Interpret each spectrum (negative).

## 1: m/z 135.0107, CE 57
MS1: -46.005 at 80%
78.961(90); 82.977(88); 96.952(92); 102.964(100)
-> Reads as inorganic or metal-containing ion. Eluted at 2.9 min.

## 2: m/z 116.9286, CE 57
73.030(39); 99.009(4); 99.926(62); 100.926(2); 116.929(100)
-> No confident match or formula. The spectrum may be mixed. Eluted at 10.5 min.

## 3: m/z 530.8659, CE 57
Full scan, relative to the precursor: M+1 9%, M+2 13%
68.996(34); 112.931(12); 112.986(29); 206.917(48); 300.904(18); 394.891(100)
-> Reads as inorganic or metal-containing ion. Eluted at 1.3 min.

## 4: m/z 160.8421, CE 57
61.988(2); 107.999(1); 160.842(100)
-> Reads as inorganic or metal-containing ion. This scan alone may not settle the call. Eluted at 5.5 min.

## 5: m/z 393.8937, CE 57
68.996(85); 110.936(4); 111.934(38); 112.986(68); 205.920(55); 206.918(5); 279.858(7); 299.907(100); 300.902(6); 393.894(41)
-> Reads as inorganic or metal-containing ion. Eluted at 1.3 min.

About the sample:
Organism listed for the study: Eggerthella lenta
Acquired on: Thermo Q Exactive HF hybrid Orbitrap
This injection: material: Bacterial culture supernatant; chromatography: HILIC; ACQUITY UPLC BEH Amide (150 x 2.1mm,1.7um); time point: TP4
Project: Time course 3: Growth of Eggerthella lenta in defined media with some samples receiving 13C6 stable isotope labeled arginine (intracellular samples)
